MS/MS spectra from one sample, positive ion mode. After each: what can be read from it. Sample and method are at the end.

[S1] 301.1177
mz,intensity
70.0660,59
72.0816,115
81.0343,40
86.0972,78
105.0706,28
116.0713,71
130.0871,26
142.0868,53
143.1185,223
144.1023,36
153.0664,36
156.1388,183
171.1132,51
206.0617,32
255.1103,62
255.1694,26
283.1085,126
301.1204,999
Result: Best ion formula, uncertain: C16H17N2O4+. Retention 434 s.

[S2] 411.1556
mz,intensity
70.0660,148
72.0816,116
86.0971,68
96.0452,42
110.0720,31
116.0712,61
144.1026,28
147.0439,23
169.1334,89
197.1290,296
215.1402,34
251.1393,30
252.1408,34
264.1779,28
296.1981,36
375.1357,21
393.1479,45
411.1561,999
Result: Precursor loses H2O to 393.1479. By mass alone: 144.1026 C7H14NO2+, 116.0712 C5H10NO2+, 110.0720 C5H8N3+, 96.0452 C5H6NO+, 86.0971 C5H12N+, 72.0816 C4H10N+, 70.0660 C4H8N+. Ranked ion formulas (unconfirmed): C15H23N8O4S+ (score 0.15, explains 92%). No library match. Retention 435 s.

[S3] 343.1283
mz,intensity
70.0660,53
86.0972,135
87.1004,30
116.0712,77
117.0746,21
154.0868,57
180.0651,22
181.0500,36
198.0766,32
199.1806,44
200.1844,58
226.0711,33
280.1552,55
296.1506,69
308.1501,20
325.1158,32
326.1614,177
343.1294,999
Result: By mass alone: 154.0868 C8H12NO2+, 116.0712 C5H10NO2+, 86.0972 C5H12N+, 70.0660 C4H8N+. No formula scored well. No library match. Retention 436 s.

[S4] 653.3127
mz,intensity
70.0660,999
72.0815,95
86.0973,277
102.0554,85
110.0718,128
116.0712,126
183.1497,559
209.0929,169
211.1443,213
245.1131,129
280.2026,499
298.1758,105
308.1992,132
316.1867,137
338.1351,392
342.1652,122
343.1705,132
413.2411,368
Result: By mass alone: 116.0712 C5H10NO2+, 110.0718 C5H8N3+, 102.0554 C4H8NO2+, 86.0973 C5H12N+, 72.0815 C4H10N+, 70.0660 C4H8N+. No formula scored well. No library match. Retention 437 s.

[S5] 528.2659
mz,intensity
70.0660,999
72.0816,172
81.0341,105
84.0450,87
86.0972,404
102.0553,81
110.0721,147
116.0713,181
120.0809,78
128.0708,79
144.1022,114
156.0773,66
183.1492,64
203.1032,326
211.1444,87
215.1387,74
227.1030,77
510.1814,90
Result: By mass alone: 156.0773 C6H10N3O2+, 144.1022 C7H14NO2+, 128.0708 C6H10NO2+, 120.0809 C8H10N+, 116.0713 C5H10NO2+, 110.0721 C5H8N3+, 102.0553 C4H8NO2+, 86.0972 C5H12N+, 84.0450 C4H6NO+, 81.0341 C5H5O+, 72.0816 C4H10N+, 70.0660 C4H8N+. Ranked ion formulas (unconfirmed): C23H38N5O9+ (score 0.13, explains 93%). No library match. Retention 437 s.

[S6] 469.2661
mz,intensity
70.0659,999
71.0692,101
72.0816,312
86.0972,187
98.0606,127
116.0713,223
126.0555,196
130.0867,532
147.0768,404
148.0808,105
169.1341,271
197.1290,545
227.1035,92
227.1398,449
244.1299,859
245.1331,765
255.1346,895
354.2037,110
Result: By mass alone: 169.1341 C9H17N2O+, 147.0768 C5H11N2O3+, 130.0867 C6H12NO2+, 126.0555 C6H8NO2+, 116.0713 C5H10NO2+, 98.0606 C5H8NO+, 86.0972 C5H12N+, 72.0816 C4H10N+, 70.0659 C4H8N+. Ranked ion formulas (unconfirmed): C22H37N4O7+ (score 0.09, explains 92%). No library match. Retention 438 s.

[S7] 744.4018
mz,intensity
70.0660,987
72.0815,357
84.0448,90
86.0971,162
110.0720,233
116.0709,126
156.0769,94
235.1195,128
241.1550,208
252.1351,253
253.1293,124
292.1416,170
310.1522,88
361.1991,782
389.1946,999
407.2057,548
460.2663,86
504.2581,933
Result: By mass alone: 156.0769 C6H10N3O2+, 116.0709 C5H10NO2+, 110.0720 C5H8N3+, 86.0971 C5H12N+, 84.0448 C4H6NO+, 72.0815 C4H10N+, 70.0660 C4H8N+. No formula scored well. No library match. Retention 439 s.

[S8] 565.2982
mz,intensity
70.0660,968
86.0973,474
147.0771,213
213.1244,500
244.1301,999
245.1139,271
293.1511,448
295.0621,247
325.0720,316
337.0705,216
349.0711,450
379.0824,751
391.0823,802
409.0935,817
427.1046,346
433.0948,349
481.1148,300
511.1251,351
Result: By mass alone: 147.0771 C5H11N2O3+, 86.0973 C5H12N+, 70.0660 C4H8N+. No formula scored well. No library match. Retention 439 s.

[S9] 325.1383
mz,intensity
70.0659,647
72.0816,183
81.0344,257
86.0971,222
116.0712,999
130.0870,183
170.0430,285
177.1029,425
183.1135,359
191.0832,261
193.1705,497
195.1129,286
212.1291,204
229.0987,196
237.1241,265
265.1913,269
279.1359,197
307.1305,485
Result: Best ion formula, uncertain: C15H21N2O6+. Retention 440 s.
Assigned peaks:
- 307.1305 C15H19N2O5+ (H2O lost)
- 279.1359 C14H19N2O4+ (CH2O2 lost)
- 237.1241 C12H17N2O3+ (C3H4O3 lost)
- 229.0987 C13H13N2O2+ (C2H8O4 lost)
- 212.1291 C11H18NO3+ (C4H3NO3 lost)
- 195.1129 C10H15N2O2+ (C5H6O4 lost)
- 193.1705 C12H21N2+ (C3O6 lost)
- 191.0832 C10H11N2O2+ (C5H10O4 lost)
- 183.1135 C9H15N2O2+ (C6H6O4 lost)
- 177.1029 C10H13N2O+ (C5H8O5 lost)
- 130.0870 C6H12NO2+ (C9H9NO4 lost)
- 116.0712 C5H10NO2+
- 86.0971 C5H12N+
- 81.0344 C5H5O+
- 72.0816 C4H10N+
- 70.0659 C4H8N+

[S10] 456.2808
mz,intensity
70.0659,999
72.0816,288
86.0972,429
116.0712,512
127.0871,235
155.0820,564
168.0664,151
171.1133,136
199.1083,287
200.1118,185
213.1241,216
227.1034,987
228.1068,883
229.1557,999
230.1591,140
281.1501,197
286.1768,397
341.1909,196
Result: C21H38N5O6+; most likely C21H37N5O6 as [M+H]+. No structure assigned. Retention 440 s.
Assigned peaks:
- 286.1768 C13H24N3O4+ (C8H14N2O2 lost)
- 281.1501 C14H21N2O4+ (C7H17N3O2 lost)
- 229.1557 C11H21N2O3+
- 227.1034 C10H15N2O4+
- 213.1241 C10H17N2O3+
- 199.1083 C9H15N2O3+
- 171.1133 C8H15N2O2+
- 168.0664 C8H10NO3+
- 155.0820 C7H11N2O2+
- 127.0871 C6H11N2O+
- 116.0712 C5H10NO2+
- 86.0972 C5H12N+
- 72.0816 C4H10N+
- 70.0659 C4H8N+

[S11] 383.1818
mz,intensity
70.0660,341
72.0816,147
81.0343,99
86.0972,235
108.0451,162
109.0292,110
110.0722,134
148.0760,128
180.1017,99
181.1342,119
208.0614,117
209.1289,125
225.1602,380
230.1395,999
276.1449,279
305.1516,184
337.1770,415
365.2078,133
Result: Precursor loses CH2O2 to 337.1770. Ranked ion formulas (unconfirmed): C18H27N2O7+ (score 0.63, explains 88%). If right, neutral C18H26N2O7, [M+H]+. If C18H27N2O7+: main product ions: 337.1770 C17H25N2O5+, 305.1516 C16H21N2O4+, 276.1449 C12H22NO6+, 230.1395 C11H20NO4+, 225.1602 C12H21N2O2+, 209.1289 C11H17N2O2+, 208.0614 C10H10NO4+, 181.1342 C10H17N2O+, 180.1017 C10H14NO2+, 148.0760 C9H10NO+, 109.0292 C6H5O2+, 108.0451 C6H6NO+, 86.0972 C5H12N+, 81.0343 C5H5O+, 72.0816 C4H10N+, 70.0660 C4H8N+. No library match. Retention 443 s.

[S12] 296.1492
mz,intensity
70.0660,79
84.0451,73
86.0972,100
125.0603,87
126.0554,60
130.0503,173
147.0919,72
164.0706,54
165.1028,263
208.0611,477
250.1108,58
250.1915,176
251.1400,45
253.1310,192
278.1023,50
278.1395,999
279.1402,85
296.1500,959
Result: C15H22NO5+; most likely C15H21NO5 as [M+H]+. No structure assigned. Retention 444 s.
Assigned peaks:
- 296.1500 C15H22NO5+ precursor
- 278.1395 C15H20NO4+ (H2O lost)
- 253.1310 C13H19NO4+•
- 208.0611 C10H10NO4+ (C5H12O lost)
- 164.0706 C9H10NO2+ (C6H12O3 lost)
- 130.0503 C5H8NO3+ (C10H14O2 lost)
- 126.0554 C6H8NO2+ (C9H14O3 lost)
- 125.0603 C7H9O2+ (C8H13NO3 lost)
- 86.0972 C5H12N+
- 84.0451 C4H6NO+
- 70.0660 C4H8N+

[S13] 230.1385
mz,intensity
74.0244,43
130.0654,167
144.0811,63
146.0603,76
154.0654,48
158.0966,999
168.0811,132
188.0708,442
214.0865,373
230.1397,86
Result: Ion formula C11H20NO4+; adduct and structure open. This scan alone may not settle the call. Retention 445 s.
Assigned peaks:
- 230.1397 C11H20NO4+ precursor
- 158.0966 C11H12N+ (H8O4 lost)
- 146.0603 C9H8NO+ (C2H12O3 lost)
- 144.0811 C10H10N+ (CH10O4 lost)
- 130.0654 C9H8N+ (C2H12O4 lost)
- 74.0244 C2H4NO2+ (C9H16O2 lost)

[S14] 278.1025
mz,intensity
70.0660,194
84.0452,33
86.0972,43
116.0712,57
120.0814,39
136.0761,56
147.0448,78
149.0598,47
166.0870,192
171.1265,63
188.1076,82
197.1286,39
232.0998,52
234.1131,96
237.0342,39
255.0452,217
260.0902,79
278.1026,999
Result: Best ion formula, uncertain: C14H16NO5+. Retention 445 s.
Assigned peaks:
- 278.1026 C14H16NO5+ precursor
- 234.1131 C13H16NO3+ (CO2 lost)
- 188.1076 C12H14NO+ (C2H2O4 lost)
- 166.0870 C9H12NO2+ (C5H4O3 lost)
- 149.0598 C9H9O2+ (C5H7NO3 lost)
- 147.0448 C9H7O2+ (C5H9NO3 lost)
- 136.0761 C8H10NO+ (C6H6O4 lost)
- 120.0814 C8H10N+ (C6H6O5 lost)
- 116.0712 C5H10NO2+ (C9H6O3 lost)
- 84.0452 C4H6NO+ (C10H10O4 lost)
- 70.0660 C4H8N+

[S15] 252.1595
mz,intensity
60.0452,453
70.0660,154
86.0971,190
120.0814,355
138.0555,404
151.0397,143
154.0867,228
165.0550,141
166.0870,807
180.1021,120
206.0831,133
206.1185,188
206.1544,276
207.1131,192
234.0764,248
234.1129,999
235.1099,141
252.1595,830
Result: C14H22NO3+; most likely C14H21NO3 as [M+H]+. No structure assigned. Retention 446 s.
Assigned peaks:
- 252.1595 C14H22NO3+ precursor
- 206.1544 C13H20NO+ (CH2O2 lost)
- 206.1185 C12H16NO2+ (C2H6O lost)
- 180.1021 C10H14NO2+ (C4H8O lost)
- 166.0870 C9H12NO2+ (C5H10O lost)
- 165.0550 C9H9O3+ (C5H13N lost)
- 154.0867 C8H12NO2+ (C6H10O lost)
- 151.0397 C8H7O3+ (C6H15N lost)
- 138.0555 C7H8NO2+ (C7H14O lost)
- 120.0814 C8H10N+ (C6H12O3 lost)
- 86.0971 C5H12N+ (C9H10O3 lost)
- 70.0660 C4H8N+ (C10H14O3 lost)
- 60.0452 C2H6NO+ (C12H16O2 lost)

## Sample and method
Source given for the study: cereal vinegar sediment (food)
Instrument: Q Exactive HF-X
Preparation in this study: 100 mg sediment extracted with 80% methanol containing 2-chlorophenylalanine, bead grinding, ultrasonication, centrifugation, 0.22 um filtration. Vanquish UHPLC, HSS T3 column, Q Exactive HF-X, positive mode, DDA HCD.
Method: positive mode, HSS T3, Q Exactive HF-X
Extract: 80% methanol
Material: cereal vinegar sediment
Title: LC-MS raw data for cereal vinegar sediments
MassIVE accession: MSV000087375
